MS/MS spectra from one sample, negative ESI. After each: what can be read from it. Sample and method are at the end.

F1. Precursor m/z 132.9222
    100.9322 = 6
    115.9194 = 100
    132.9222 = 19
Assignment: Likely inorganic or metal-containing ion. A better scan would help confirm this. (p = 0.78). RT = 2026 s Energy setting: 21.5.

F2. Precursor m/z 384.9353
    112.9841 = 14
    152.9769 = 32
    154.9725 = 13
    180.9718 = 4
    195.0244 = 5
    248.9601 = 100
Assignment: Likely inorganic or metal-containing ion. (p = 0.80). RT = 2026 s Energy setting: 21.5.

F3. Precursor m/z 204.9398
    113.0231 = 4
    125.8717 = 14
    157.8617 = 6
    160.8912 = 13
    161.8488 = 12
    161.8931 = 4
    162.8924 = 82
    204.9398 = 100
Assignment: Likely inorganic or metal-containing ion. (p = 0.80). RT = 2027 s Energy setting: 21.5.

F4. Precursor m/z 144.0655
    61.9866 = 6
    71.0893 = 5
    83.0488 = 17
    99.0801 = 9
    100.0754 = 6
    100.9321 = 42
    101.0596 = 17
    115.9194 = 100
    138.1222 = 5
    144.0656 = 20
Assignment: Likely inorganic or metal-containing ion. (p = 0.80). RT = 2027 s Energy setting: 21.5.

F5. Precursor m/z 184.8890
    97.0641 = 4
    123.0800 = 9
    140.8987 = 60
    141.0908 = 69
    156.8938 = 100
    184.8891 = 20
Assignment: Neutral losses: CO to 156.8938, CO2 to 140.8987. The spectrum may be mixed. RT = 2027 s Energy setting: 21.5.

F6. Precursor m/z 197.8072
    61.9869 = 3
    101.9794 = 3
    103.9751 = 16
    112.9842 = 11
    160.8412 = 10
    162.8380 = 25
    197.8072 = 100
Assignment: Likely inorganic or metal-containing ion. (p = 0.80). RT = 2028 s Energy setting: 21.5.

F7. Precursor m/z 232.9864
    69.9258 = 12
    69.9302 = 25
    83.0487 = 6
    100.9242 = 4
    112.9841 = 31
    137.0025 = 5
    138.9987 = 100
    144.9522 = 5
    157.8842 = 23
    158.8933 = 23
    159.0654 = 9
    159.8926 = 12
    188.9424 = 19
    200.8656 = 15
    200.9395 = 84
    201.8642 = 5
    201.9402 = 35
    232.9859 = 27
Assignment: Likely inorganic or metal-containing ion. (p = 0.80) The spectrum may be mixed. RT = 2028 s Energy setting: 21.5.

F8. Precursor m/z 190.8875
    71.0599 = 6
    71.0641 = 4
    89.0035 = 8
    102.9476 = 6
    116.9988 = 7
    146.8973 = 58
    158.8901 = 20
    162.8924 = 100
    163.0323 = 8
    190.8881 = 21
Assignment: Likely inorganic or metal-containing ion. (p = 0.80). RT = 2028 s Energy setting: 21.5.

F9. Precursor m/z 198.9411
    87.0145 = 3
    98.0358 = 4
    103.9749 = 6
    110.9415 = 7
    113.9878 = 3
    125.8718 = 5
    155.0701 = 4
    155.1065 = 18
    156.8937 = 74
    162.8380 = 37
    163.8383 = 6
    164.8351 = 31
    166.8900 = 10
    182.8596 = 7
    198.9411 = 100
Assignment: Likely inorganic or metal-containing ion. (p = 0.80) The spectrum may be mixed. RT = 2029 s Energy setting: 21.5.

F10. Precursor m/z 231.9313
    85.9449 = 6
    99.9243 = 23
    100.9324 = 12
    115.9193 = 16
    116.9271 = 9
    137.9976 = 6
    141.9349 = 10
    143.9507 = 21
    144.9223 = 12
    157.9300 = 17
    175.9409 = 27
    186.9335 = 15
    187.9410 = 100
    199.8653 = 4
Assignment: Likely inorganic or metal-containing ion. (p = 0.80). RT = 2029 s Energy setting: 21.5.

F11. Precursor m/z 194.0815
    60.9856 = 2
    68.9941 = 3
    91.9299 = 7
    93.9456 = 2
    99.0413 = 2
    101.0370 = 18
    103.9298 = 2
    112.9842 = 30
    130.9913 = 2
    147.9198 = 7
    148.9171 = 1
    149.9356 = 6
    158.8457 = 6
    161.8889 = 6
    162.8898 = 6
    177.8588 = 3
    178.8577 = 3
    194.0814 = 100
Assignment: Likely inorganic or metal-containing ion. A better scan would help confirm this. (p = 0.78). RT = 2030 s Energy setting: 21.5.

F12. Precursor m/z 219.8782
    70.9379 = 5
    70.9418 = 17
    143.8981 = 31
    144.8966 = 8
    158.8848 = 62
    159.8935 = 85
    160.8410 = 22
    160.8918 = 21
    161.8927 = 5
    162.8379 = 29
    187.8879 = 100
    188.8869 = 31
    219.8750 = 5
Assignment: Likely inorganic or metal-containing ion. (p = 0.80). RT = 2030 s Energy setting: 21.5.

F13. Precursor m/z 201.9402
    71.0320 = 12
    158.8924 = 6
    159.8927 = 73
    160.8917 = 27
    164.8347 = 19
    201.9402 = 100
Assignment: Likely inorganic or metal-containing ion. (p = 0.80). RT = 2030 s Energy setting: 21.5.

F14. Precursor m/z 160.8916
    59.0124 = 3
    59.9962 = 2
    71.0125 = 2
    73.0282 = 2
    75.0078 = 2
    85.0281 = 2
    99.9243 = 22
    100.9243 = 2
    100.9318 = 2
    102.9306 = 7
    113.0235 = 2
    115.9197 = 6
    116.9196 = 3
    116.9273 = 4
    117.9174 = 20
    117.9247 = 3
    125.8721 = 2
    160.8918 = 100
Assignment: Likely inorganic or metal-containing ion. (p = 0.80) The spectrum may be mixed. RT = 2030 s Energy setting: 21.5.

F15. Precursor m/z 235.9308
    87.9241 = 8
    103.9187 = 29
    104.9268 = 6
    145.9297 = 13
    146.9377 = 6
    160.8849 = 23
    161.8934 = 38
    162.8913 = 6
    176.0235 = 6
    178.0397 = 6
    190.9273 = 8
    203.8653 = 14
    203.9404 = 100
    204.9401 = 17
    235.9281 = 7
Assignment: Likely inorganic or metal-containing ion. (p = 0.80) The spectrum may be mixed. RT = 2030 s Energy setting: 21.5.

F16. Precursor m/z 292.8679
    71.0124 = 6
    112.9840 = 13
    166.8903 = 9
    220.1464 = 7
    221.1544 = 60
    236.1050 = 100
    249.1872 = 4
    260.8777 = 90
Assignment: Likely inorganic or metal-containing ion. A better scan would help confirm this. (p = 0.78) The spectrum may be mixed. RT = 2030 s Energy setting: 21.5.

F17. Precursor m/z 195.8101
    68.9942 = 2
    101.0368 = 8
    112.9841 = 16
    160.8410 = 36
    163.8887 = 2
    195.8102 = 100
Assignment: Likely inorganic or metal-containing ion. (p = 0.80). RT = 2031 s Energy setting: 21.5.

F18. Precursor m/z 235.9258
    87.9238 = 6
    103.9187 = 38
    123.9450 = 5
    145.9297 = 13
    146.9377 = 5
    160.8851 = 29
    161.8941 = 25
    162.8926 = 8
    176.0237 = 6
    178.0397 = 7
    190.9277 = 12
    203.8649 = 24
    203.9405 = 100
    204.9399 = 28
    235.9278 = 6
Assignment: Likely inorganic or metal-containing ion. (p = 0.80). RT = 2031 s Energy setting: 21.5.

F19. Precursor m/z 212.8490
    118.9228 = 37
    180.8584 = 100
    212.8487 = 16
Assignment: Likely inorganic or metal-containing ion. (p = 0.80) The spectrum may be mixed. RT = 2031 s Energy setting: 21.5.

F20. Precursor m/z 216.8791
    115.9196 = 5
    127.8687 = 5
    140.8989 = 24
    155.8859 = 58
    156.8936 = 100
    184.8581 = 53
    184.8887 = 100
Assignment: Likely inorganic or metal-containing ion. (p = 0.80). RT = 2031 s Energy setting: 21.5.

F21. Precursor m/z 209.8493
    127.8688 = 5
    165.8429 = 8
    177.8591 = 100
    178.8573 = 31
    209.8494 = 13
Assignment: Likely inorganic or metal-containing ion. (p = 0.80). RT = 2031 s Energy setting: 21.5.

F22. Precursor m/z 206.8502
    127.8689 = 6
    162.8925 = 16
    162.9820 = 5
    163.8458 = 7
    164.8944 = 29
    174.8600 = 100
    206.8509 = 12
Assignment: Likely inorganic or metal-containing ion. (p = 0.80) The spectrum may be mixed. RT = 2032 s Energy setting: 21.5.

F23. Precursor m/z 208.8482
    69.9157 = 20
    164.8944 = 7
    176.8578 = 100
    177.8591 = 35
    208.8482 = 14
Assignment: Likely inorganic or metal-containing ion. (p = 0.80). RT = 2032 s Energy setting: 21.5.

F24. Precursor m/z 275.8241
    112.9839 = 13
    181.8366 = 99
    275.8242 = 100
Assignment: Likely inorganic or metal-containing ion. A better scan would help confirm this. (p = 0.78). RT = 2032 s Energy setting: 21.5.

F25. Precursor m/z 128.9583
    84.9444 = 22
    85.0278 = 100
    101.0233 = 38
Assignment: Likely inorganic or metal-containing ion. A better scan would help confirm this. (p = 0.78) The spectrum may be mixed. RT = 2032 s Energy setting: 21.5.

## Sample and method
Sample origin: Solanum lycopersicum
MS platform: Thermo Q Exactive Plus Orbitrap
Preparation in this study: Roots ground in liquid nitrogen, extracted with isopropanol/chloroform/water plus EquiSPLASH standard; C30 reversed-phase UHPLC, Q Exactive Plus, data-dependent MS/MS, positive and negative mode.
Sample metadata: extract: isopropanol/chloroform/methanol lipid extraction; method: C30 reversed phase, negative mode; strain: Moneymaker; treatment: hypoxia (48 h waterlogging); material: roots
Dataset: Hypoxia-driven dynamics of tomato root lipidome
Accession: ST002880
